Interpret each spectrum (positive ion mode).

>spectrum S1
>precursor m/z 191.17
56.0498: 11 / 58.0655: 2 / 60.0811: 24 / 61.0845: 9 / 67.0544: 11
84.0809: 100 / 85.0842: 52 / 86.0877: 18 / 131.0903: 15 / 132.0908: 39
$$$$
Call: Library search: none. No confident formula. Retention time: 16.2 min.

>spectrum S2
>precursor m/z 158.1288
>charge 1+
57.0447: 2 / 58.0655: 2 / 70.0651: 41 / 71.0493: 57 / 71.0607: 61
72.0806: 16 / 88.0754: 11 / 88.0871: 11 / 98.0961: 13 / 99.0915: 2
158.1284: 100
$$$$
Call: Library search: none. No confident formula. Low-mass fragments fit 98.0961 C6H12N+, 88.0871 C3H10N3+, 88.0754 C4H10NO+, 72.0806 C4H10N+, 71.0607 C3H7N2+, 71.0493 C4H7O+, 70.0651 C4H8N+. Retention time: 16.2 min.

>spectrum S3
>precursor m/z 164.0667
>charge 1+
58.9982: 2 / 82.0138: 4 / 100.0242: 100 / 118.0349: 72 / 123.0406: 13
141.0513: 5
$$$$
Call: Likely magnesium adduct ion: MgC6H10N3O+. Confidence 0.56. Retention time: 16.2 min.

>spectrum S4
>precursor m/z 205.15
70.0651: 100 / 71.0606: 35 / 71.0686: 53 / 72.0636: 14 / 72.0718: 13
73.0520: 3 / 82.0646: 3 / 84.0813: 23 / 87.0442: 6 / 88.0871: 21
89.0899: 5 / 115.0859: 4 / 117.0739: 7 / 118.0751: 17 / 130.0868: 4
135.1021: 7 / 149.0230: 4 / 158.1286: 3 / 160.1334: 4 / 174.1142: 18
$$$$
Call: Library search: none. No confident formula. Low-mass fragments fit 88.0871 C3H10N3+, 84.0813 C5H10N+, 71.0606 C3H7N2+, 70.0651 C4H8N+. Retention time: 16.2 min.

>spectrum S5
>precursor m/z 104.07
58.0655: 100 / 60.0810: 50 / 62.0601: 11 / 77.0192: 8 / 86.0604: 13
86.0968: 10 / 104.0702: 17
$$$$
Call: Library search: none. No confident formula. Low-mass fragments fit 86.0604 C4H8NO+, 62.0601 C2H8NO+, 60.0810 C3H10N+, 58.0655 C3H8N+. Retention time: 16.2 min.

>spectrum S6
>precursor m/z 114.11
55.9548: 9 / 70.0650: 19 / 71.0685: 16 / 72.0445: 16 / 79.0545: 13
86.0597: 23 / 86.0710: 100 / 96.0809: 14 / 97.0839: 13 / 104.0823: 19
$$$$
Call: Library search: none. No confident formula. Retention time: 16.2 min.

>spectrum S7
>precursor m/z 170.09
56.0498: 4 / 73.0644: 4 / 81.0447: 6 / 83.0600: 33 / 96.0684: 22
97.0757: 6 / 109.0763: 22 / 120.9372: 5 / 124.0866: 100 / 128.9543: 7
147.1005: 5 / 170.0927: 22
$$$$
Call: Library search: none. No confident formula. Low-mass fragments fit 83.0600 C4H7N2+. Retention time: 16.3 min.

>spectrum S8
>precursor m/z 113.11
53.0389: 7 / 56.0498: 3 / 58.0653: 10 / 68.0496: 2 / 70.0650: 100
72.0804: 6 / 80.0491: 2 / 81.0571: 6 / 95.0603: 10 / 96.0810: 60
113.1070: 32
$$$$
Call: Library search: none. No confident formula. Retention time: 16.3 min.

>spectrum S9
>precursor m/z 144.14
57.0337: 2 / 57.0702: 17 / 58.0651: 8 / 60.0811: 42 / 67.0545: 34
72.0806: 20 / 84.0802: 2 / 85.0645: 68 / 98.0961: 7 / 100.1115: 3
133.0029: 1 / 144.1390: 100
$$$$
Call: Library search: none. No confident formula. Low-mass fragments fit 72.0806 C4H10N+, 60.0811 C3H10N+, 58.0651 C3H8N+, 57.0702 C4H9+. Retention time: 16.3 min.

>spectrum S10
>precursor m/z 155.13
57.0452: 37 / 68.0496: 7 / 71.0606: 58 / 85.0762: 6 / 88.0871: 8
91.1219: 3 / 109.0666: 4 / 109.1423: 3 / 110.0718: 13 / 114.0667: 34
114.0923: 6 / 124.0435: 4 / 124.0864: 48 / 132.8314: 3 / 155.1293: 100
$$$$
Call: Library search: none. No confident formula. Low-mass fragments fit 110.0718 C5H8N3+, 88.0871 C3H10N3+, 85.0762 C4H9N2+, 71.0606 C3H7N2+, 68.0496 C4H6N+, 57.0452 C2H5N2+. Retention time: 16.3 min.

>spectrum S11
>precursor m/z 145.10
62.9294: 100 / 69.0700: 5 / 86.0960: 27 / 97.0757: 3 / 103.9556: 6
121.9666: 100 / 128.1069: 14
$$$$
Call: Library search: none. No confident formula. Low-mass fragments fit 69.0700 C5H9+. Retention time: 16.3 min.

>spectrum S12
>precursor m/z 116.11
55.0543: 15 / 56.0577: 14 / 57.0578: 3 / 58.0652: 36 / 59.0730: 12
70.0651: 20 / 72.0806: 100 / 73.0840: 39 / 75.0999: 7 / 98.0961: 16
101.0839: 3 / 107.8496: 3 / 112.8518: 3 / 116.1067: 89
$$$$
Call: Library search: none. No confident formula. Retention time: 16.3 min.

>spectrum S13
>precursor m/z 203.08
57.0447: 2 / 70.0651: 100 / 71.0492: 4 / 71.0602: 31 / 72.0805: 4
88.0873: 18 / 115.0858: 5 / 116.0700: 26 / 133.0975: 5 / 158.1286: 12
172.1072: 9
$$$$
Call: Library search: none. No confident formula. Low-mass fragments fit 88.0873 C3H10N3+, 71.0602 C3H7N2+, 70.0651 C4H8N+. Retention time: 16.3 min.

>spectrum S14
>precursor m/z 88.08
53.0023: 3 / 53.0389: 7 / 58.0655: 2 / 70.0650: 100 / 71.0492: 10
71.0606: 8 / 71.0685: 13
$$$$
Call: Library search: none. No confident formula. Retention time: 16.3 min.

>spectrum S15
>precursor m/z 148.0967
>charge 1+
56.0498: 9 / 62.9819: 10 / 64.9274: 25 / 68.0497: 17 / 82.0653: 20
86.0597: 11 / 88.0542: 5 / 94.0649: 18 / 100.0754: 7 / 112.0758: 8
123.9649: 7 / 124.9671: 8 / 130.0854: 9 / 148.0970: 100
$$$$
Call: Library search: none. No confident formula. Low-mass fragments fit 100.0754 C5H10NO+, 86.0597 C4H8NO+, 82.0653 C5H8N+, 56.0498 C3H6N+. Retention time: 16.3 min.

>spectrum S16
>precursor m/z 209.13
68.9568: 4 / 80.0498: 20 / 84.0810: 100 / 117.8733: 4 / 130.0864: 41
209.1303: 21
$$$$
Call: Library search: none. No confident formula. Low-mass fragments fit 130.0864 C6H12NO2+, 84.0810 C5H10N+, 80.0498 C5H6N+. Retention time: 16.4 min.

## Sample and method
Species: Homo sapiens
Mass spectrometer: Q Exactive
Sample: method: pHILIC, Q Exactive, positive mode MS/MS; material: urine; clinical group: resistant hypertension patients; smoking: NonSmoker; extract: chloroform/methanol/water (1:3:1)
Dataset: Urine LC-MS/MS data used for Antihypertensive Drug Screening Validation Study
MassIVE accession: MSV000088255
